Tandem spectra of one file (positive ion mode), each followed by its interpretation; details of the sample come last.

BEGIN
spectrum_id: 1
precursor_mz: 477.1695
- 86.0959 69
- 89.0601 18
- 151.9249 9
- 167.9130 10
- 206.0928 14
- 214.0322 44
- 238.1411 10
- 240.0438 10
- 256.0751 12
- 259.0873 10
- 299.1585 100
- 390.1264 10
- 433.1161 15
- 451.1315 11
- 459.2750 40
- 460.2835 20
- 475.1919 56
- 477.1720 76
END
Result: By mass alone: 89.0601 C4H9O2+. RT = 190 s

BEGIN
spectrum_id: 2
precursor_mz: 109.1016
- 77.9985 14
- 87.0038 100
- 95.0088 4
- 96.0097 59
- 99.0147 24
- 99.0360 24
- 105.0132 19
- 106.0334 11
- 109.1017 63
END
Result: Tentative composition C8H13+. A better scan would help confirm this. Much of the strong signal is not assigned to this ion. RT = 134 s

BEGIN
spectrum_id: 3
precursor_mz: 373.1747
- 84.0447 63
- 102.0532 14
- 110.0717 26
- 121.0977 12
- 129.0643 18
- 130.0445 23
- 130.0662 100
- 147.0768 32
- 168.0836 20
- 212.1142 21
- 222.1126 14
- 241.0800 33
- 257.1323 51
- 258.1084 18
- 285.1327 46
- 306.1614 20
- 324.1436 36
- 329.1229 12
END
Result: By mass alone: 147.0768 C5H11N2O3+, 121.0977 C4H13N2O2+, 110.0717 C5H8N3+, 84.0447 C4H6NO+. RT = 171 s

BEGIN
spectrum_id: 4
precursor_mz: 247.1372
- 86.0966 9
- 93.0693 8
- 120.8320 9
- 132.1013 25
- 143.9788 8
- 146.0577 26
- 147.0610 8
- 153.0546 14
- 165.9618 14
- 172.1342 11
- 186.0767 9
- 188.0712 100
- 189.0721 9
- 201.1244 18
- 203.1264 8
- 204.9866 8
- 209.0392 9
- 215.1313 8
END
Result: No confident match or formula. RT = 111 s

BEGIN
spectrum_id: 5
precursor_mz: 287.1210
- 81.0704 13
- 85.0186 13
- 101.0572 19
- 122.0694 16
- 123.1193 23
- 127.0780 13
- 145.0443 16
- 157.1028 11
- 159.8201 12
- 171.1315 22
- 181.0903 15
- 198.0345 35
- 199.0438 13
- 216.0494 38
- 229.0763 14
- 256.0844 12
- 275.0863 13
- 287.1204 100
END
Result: By mass alone: 81.0704 C6H9+. RT = 201 s

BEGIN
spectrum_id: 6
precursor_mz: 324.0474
- 110.0712 2
- 114.0232 3
- 115.0333 10 C4H7N2S+
- 123.1189 4
- 137.0559 3
- 146.0605 5 C9H8NO+
- 153.0020 5
- 168.9954 8 C7H5O3S+
- 173.0925 3
- 182.0271 5 C8H8NO2S+
- 196.9953 2
- 210.0224 74 C9H8NO3S+
- 211.0262 10
- 212.0223 2
- 215.1591 3
- 306.0429 4
- 322.2131 4
- 324.0483 100 C13H14N3O3S2+ precursor
END
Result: Ion C13H14N3O3S2+, likely [M+H]+ of C13H13N3O3S2; structure open. (p = 0.88). RT = 191 s

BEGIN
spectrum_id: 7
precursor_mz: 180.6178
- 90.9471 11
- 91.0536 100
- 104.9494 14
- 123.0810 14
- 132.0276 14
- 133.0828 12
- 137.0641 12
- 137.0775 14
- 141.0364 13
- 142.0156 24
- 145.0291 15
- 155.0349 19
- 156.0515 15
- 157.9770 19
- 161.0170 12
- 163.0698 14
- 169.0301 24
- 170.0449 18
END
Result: Unknown. RT = 155 s

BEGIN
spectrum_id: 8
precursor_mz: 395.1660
- 97.1011 19 C7H13+
- 98.1041 2
- 115.1128 2
- 141.0194 5 C6H5O4+
- 158.1184 100 C8H16NO2+
- 159.1219 6
- 176.1277 3
- 200.1272 3
- 219.1349 32 C9H19N2O4+
- 220.1371 4
- 261.1479 2
- 316.1360 3
END
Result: [M+H]+ of C15H26N2O10; best candidate, uncertain: CCCC(C)(COC(N)=O)COC(=O)NC1OC(C(=O)O)C(O)C(O)C1O. Likely class: Carboxylic acids and derivatives. (p = 0.65). RT = 192 s.
Possible structures for C15H26N2O10 [M+H]+ (probability): CCCC(C)(COC(N)=O)COC(=O)NC1OC(C(=O)O)C(O)C(O)C1O, p=0.65 | something else, p=0.35

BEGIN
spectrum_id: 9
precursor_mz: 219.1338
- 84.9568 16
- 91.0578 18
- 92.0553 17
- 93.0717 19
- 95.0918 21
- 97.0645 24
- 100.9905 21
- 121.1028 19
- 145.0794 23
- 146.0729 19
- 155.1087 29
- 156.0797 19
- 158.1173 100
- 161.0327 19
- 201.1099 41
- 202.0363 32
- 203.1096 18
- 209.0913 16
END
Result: Ion C9H19N2O4+, likely [M+H]+ of C9H18N2O4; structure open. Much of the strong signal is not assigned to this ion. RT = 187 s

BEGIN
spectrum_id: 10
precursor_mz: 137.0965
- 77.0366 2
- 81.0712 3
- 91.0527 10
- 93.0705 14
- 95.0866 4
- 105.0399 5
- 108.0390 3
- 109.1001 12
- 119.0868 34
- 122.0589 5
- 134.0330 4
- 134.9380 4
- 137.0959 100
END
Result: Ion formula C9H13O+; adduct and structure open. A better scan would help confirm this. RT = 133 s

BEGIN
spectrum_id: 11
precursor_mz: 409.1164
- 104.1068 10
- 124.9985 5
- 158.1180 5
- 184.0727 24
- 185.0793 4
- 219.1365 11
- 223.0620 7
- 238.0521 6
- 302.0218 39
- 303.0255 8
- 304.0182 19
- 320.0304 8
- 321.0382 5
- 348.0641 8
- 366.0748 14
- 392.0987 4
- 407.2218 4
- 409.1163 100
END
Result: By mass alone: 158.1180 C8H16NO2+, 104.1068 C5H14NO+. RT = 188 s

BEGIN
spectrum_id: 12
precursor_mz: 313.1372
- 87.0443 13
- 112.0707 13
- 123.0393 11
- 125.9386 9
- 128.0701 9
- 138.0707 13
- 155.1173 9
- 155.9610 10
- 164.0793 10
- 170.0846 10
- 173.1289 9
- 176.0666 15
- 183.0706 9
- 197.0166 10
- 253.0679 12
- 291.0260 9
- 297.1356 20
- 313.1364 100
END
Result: By mass alone: 173.1289 C8H17N2O2+, 87.0443 C4H7O2+. RT = 188 s

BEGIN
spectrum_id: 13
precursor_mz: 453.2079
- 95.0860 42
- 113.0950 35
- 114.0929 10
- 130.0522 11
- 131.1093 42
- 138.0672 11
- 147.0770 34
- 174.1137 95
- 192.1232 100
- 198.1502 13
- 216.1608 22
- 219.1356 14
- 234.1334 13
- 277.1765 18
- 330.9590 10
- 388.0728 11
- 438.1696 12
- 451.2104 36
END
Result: Tentative composition C18H33N2O11+. RT = 185 s

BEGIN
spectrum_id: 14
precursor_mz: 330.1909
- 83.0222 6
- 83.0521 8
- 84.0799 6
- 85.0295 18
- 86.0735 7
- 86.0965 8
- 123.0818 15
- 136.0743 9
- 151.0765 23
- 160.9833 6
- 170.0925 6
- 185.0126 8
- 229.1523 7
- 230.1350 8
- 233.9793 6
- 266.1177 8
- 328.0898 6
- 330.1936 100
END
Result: By mass alone: 170.0925 C7H12N3O2+, 86.0965 C5H12N+. RT = 170 s

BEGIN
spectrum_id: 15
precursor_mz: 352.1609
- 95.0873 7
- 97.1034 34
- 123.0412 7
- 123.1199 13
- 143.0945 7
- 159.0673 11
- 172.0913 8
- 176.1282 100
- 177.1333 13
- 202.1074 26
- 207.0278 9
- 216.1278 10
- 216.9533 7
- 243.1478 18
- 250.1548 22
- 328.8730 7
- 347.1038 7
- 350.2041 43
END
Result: Neutral losses: C6H8O6 to 176.1282. RT = 196 s

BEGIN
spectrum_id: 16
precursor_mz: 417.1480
- 122.0953 2
- 157.0145 4
- 193.1247 3
- 199.0966 2 C10H15O4+
- 213.0196 2
- 217.0957 3 C10H14N2NaO2+
- 222.1181 3
- 241.1178 9 C11H17N2O4+
- 259.1402 2
- 281.0501 2 C9H13O10+
- 283.1285 19 C13H19N2O5+
- 284.1293 3
- 297.1427 2 C12H22N2NaO5+
- 387.0755 2
- 388.1773 3
- 398.2038 2
- 415.2477 2
- 417.1489 100 C15H26N2NaO10+ precursor
END
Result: [M+Na]+ of C15H26N2O10; best candidate, uncertain: CCCC(C)(COC(N)=O)COC(=O)NC1OC(C(=O)O)C(O)C(O)C1O. Another ion of the same compound would help confirm this. (p = 0.60). RT = 191 s

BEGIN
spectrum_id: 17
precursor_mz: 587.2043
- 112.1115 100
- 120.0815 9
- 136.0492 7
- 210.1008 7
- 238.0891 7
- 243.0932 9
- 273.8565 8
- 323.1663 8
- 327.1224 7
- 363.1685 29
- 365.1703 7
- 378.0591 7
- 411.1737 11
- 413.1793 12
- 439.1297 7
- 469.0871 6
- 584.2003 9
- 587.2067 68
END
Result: Neutral losses: C6H8O6 to 411.1737. By mass alone: 120.0815 C8H10N+. RT = 192 s

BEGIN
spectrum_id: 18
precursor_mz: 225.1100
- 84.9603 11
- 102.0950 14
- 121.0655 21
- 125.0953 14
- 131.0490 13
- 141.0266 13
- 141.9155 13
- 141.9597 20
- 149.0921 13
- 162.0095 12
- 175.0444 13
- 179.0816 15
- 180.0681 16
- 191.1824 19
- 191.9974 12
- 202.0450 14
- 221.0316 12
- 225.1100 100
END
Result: By mass alone: 149.0921 C5H13N2O3+. RT = 181 s

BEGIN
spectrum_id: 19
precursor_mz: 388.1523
- 119.0614 6
- 148.0510 35 C7H6N3O+
- 148.0903 6
- 149.0550 8
- 170.0201 3
- 174.0797 3 C7H13ClN3+
- 176.0819 70 C9H10N3O+
- 192.1454 3
- 212.0824 3
- 221.0946 3
- 229.1227 3
- 269.1234 5
- 284.1047 3
- 296.9898 3
- 385.7706 3
- 386.1471 4
- 386.1970 3
- 388.1544 100 C19H23ClN5O2+ precursor
END
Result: Ion C19H23ClN5O2+, likely [M+H]+ of C19H22ClN5O2; structure open. A better scan would help confirm this. (p = 0.89). RT = 184 s.
Possible structures for C19H22ClN5O2 [M+H]+ (probability): 4'-hydroxytrazodone, O=c1n(CCCN2CCN(c3ccc(O)c(Cl)c3)CC2)nc2ccccn12, p=0.09 | O=c1n(CCC[N+]2([O-])CCN(c3cccc(Cl)c3)CC2)nc2ccccn12, p=0.08 | O=c1n(CCCN2CCN(c3ccc(Cl)cc3O)CC2)nc2ccccn12 (in silico), p=0.03 | O=c1n(CCCN2CCN(c3ccc(Cl)c(O)c3)CC2)nc2ccccn12 (in silico), p=0.03 | something else, p=0.77

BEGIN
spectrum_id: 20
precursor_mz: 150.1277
- 91.0536 76 C7H7+ (loss of C3H9N)
- 92.0584 9
- 98.9883 10
- 104.0107 6
- 104.0584 5
- 116.0008 7
- 117.0901 6
- 119.0852 74 C9H11+ (loss of CH5N)
- 120.9250 5
- 130.9627 9
- 131.1047 5
- 146.9988 2
- 150.1291 100 C10H16N+ precursor
END
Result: Tentative composition C10H16N+. The call may need more than this one scan. (p = 0.79). RT = 148 s

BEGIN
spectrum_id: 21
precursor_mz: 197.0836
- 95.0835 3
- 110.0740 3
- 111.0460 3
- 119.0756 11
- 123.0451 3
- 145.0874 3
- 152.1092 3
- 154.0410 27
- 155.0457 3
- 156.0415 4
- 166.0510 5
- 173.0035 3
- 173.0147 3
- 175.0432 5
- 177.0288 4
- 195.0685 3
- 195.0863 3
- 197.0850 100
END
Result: Likely 1-(3-Chlorophenyl)piperazine, Clc1cccc(N2CCNCC2)c1 (C10H13ClN2, [M+H]+). RT = 190 s

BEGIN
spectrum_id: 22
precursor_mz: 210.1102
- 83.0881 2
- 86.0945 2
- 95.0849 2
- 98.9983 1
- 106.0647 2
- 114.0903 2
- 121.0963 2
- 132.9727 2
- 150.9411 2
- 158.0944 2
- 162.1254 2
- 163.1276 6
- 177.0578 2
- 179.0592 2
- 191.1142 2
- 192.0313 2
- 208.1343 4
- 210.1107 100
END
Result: Ion formula C9H17NNaO3+; adduct and structure open. Another ion of the same compound would help confirm this. RT = 182 s

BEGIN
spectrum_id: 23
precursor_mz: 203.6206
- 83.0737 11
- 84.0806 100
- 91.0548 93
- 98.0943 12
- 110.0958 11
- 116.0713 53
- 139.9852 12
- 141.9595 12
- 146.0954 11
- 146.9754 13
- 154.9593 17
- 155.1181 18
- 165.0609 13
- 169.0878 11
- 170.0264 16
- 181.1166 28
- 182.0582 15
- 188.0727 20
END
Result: No confident match or formula. RT = 145 s

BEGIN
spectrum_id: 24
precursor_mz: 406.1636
- 86.0953 3
- 116.9623 3 C3ClNO2+•
- 121.1022 4 C9H13+
- 129.1011 3
- 131.0691 4
- 159.0925 4 C10H11N2+
- 164.0446 17
- 164.0797 8
- 182.0600 5 C12H8NO+
- 192.0792 18 C8H15ClNO2+
- 197.0094 4 C6H4ClN5O+•
- 210.0881 33 C9H12N3O3+
- 211.0910 5
- 278.1006 4
- 317.0620 3
- 351.0977 3
- 358.4220 4
- 406.1653 100 C19H25ClN5O3+ precursor
END
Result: Tentative composition C19H25ClN5O3+. (p = 0.58). RT = 205 s.
Possible structures for C19H24ClN5O3 [M+H]+ (probability): O=c1n(CCCN2CCN(c3cccc(Cl)c3)CC2)nc2n1C=CC(O)C2O, p=0.20 | something else, p=0.80

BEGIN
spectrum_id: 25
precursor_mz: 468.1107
- 140.0661 15
- 148.0515 56 C7H6N3O+
- 148.0890 29 C7H15ClN+
- 176.0840 95 C8H15ClNO+
- 198.0938 14 C8H14N4S+•
- 213.0420 14 C9H10ClN2O2+
- 226.0850 13
- 230.9845 13
- 283.1130 13
- 301.0721 21 C17H9N4O2+
- 303.0707 15 C17H11N4S+
- 323.0524 14
- 372.1119 13
- 388.1539 100 C19H23ClN5O2+ (loss of SO3)
- 389.1503 13
- 390.1519 40
- 391.1510 20
- 468.1105 93 C19H23ClN5O5S+ precursor
END
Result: Ion C19H23ClN5O5S+, likely [M+H]+ of C19H22ClN5O5S; structure open. Likely class: Diazinanes. (p = 0.89). RT = 177 s.
Possible structures for C19H22ClN5O5S [M+H]+ (probability): O=c1n(CCCN2CCN(c3ccc(Cl)c(OS(=O)(=O)O)c3)CC2)nc2ccccn12 (in silico), p=0.11 | O=c1n(CCCN2CCN(c3ccc(OS(=O)(=O)O)c(Cl)c3)CC2)nc2ccccn12 (in silico), p=0.10 | something else, p=0.79

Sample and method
Organism or sample type: Homo sapiens
MS platform: maXis 4G
Preparation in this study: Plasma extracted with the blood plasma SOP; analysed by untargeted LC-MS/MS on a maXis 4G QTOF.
Clinical group: healthy
Material: blood plasma
Study: Nobel twin study blood plasma
Accession: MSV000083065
